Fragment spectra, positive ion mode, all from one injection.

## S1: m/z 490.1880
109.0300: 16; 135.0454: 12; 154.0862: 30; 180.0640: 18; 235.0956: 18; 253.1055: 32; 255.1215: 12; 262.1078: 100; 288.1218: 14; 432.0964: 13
Formula: undetermined. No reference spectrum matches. RT = 2.9 min

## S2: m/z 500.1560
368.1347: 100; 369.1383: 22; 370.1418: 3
Ranked ion formulas (unconfirmed): C25H26NO10+, score 0.79. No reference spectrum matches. RT = 2.9 min

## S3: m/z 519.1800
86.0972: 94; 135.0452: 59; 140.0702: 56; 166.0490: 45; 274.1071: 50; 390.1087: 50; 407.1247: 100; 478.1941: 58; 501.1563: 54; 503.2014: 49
Small ions: 86.0972 C5H12N+. Formula: undetermined. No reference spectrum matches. RT = 2.9 min

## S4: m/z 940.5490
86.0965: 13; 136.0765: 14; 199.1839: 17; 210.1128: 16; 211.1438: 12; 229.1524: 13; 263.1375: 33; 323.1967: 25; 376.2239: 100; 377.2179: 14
Small ions: 136.0765 C8H10NO+, 86.0965 C5H12N+. Formula: undetermined. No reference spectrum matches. RT = 2.9 min

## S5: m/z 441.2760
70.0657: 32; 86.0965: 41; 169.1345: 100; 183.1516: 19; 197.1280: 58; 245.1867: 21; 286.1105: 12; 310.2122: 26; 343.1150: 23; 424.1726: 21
Small ions: 169.1345 C9H17N2O+, 86.0965 C5H12N+, 70.0657 C4H8N+. Formula: undetermined. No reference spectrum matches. RT = 3.0 min

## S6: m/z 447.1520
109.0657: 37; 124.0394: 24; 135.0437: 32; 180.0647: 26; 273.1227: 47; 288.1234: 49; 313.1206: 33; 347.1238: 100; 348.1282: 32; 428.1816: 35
Ranked ion formulas (unconfirmed): C20H23N4O8+, score 0.56. Top candidate: [M+H]+ of C20H22N4O8. Under C20H23N4O8+: assigned ions: 347.1238 C17H19N2O6+, 288.1234 C16H18NO4+, 273.1227 C15H17N2O3+, 135.0437 C8H7O2+, 124.0394 C6H6NO2+, 109.0657 C7H9O+. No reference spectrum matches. RT = 3.0 min

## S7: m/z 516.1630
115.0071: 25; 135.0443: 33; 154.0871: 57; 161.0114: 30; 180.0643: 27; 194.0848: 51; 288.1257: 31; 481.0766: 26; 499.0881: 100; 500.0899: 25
Small ions: 154.0871 C8H12NO2+. Formula: undetermined. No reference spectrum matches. RT = 3.0 min

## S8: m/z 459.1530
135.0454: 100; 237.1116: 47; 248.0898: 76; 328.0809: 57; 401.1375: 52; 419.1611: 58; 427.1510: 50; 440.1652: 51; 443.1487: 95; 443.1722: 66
Precursor loses C12H20O10 to 135.0454. Formula: undetermined. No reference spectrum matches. RT = 3.0 min

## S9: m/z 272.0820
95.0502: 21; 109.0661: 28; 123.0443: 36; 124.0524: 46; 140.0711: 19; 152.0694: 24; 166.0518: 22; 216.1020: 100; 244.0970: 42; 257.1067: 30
Small ions: 140.0711 C7H10NO2+. Formula: undetermined. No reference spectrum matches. RT = 3.0 min

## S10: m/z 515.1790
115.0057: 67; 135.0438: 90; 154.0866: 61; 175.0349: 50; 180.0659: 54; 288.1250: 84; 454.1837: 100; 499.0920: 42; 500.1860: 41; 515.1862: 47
Small ions: 154.0866 C8H12NO2+. Formula: undetermined. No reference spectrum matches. RT = 3.0 min

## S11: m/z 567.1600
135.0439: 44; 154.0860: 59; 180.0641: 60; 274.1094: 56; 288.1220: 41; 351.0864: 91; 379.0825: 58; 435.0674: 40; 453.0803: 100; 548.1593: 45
Ranked ion formulas (unconfirmed): C26H28N2NaO11+, score 0.09. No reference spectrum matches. RT = 3.0 min

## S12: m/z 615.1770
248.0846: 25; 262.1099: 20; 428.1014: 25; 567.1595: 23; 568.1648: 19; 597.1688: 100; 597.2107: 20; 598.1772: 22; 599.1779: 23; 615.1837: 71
Ranked ion formulas (unconfirmed): C34H27ClF3N4O2+, score 0.33; C33H28FN2O9+, score 0.33. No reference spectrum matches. RT = 3.0 min

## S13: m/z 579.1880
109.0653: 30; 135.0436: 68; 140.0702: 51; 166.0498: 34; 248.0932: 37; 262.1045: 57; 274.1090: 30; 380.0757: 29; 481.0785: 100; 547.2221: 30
Small ions: 109.0653 C7H9O+. Formula: undetermined. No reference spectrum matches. RT = 3.0 min

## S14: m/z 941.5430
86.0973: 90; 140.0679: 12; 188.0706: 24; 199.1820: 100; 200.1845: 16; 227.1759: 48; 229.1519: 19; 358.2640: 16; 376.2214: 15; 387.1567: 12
Small ions: 86.0973 C5H12N+. Formula: undetermined. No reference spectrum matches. RT = 3.0 min

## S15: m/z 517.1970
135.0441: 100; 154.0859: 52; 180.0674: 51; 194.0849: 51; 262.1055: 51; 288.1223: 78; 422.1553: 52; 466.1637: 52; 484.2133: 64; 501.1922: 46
Formula: undetermined. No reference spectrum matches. RT = 3.0 min

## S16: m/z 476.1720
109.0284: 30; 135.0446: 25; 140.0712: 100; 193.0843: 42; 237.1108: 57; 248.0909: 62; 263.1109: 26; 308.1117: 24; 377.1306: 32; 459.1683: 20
Small ions: 140.0712 C7H10NO2+. Ranked ion formulas (unconfirmed): C22H31NNaO7S+, score 0.11. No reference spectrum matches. RT = 3.0 min

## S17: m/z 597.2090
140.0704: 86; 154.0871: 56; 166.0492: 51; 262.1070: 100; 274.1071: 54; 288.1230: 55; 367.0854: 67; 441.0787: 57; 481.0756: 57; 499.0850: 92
Small ions: 154.0871 C8H12NO2+. Formula: undetermined. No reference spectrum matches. RT = 3.0 min

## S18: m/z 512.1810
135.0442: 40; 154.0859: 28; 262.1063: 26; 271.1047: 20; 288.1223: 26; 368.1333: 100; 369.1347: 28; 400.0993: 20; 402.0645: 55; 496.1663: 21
Formula: undetermined. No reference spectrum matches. RT = 3.1 min

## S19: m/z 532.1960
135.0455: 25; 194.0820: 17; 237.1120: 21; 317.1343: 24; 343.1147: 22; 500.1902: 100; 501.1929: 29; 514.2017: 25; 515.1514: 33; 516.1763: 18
Formula: undetermined. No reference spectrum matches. RT = 3.1 min

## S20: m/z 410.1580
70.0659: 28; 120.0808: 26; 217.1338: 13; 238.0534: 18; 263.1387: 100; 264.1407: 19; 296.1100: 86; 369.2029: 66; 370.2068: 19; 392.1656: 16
Small ions: 120.0808 C8H10N+, 70.0659 C4H8N+. Formula: undetermined. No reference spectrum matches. RT = 3.1 min

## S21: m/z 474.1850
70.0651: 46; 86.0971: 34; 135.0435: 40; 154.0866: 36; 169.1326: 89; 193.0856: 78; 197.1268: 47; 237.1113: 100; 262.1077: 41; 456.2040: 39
Small ions: 154.0866 C8H12NO2+, 86.0971 C5H12N+, 70.0651 C4H8N+. Formula: undetermined. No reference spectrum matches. RT = 3.1 min

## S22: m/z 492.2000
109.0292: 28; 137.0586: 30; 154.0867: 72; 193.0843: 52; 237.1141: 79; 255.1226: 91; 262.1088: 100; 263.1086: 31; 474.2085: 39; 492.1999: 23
Small ions: 154.0867 C8H12NO2+, 109.0292 C6H5O2+. Ranked ion formulas (unconfirmed): C24H34N3O4S2+, score 0.20. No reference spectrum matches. RT = 3.1 min

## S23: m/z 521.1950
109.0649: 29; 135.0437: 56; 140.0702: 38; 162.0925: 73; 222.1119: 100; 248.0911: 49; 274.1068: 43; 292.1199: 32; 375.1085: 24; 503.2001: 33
Small ions: 109.0649 C7H9O+. Formula: undetermined. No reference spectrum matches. RT = 3.1 min

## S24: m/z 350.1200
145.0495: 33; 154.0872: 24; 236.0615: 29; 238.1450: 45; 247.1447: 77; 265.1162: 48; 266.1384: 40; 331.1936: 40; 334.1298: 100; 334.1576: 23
Small ions: 154.0872 C8H12NO2+. Formula: undetermined. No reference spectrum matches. RT = 3.1 min

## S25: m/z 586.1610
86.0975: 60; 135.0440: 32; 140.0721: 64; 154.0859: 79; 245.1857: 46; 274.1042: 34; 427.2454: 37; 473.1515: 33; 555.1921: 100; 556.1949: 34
Formula: undetermined. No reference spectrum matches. RT = 3.1 min

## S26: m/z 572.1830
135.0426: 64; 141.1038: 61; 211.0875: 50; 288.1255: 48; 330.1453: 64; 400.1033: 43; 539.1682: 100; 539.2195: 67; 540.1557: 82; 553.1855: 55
Precursor loses CH4O to 540.1557. Formula: undetermined. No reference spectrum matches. RT = 3.1 min

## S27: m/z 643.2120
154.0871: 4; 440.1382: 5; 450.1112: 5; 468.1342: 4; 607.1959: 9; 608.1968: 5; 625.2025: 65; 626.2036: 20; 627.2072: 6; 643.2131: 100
Precursor loses H2O to 625.2025. Small ions: 154.0871 C8H12NO2+. Formula: undetermined. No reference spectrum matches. RT = 3.1 min

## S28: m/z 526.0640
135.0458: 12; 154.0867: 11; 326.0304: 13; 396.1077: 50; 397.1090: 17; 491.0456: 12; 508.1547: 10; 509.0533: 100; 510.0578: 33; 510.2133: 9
Small ions: 154.0867 C8H12NO2+. Formula: undetermined. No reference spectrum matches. RT = 3.1 min

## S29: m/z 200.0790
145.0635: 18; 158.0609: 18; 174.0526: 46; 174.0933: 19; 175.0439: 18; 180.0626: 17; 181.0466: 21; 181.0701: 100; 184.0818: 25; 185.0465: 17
Formula: undetermined. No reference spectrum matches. RT = 3.1 min

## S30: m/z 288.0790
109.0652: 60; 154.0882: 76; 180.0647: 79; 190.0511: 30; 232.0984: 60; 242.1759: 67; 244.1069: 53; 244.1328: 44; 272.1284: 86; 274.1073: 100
Small ions: 109.0652 C7H9O+. Formula: undetermined. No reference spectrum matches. RT = 3.2 min

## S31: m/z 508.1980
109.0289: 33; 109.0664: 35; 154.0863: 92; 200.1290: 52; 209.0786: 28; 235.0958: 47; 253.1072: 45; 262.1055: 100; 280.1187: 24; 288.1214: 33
Small ions: 109.0289 C6H5O2+. Formula: undetermined. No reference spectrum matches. RT = 3.2 min

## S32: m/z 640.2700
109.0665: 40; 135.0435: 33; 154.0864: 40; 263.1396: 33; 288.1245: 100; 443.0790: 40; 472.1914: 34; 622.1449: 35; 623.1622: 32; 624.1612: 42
Small ions: 154.0864 C8H12NO2+. Formula: undetermined. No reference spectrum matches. RT = 3.2 min

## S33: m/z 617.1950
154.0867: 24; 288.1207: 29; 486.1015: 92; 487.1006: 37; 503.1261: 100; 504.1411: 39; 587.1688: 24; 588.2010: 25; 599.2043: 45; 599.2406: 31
Small ions: 154.0867 C8H12NO2+. Formula: undetermined. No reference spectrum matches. RT = 3.2 min

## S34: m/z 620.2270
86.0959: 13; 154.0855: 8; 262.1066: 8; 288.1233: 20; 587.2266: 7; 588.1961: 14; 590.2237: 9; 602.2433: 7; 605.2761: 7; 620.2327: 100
Small ions: 86.0959 C5H12N+. Formula: undetermined. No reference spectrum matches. RT = 3.2 min

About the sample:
Organism or sample type: Lecanicillium psalliotae
Instrument: Xevo TQ MS
Strain: H35
Medium: brown rice
Project: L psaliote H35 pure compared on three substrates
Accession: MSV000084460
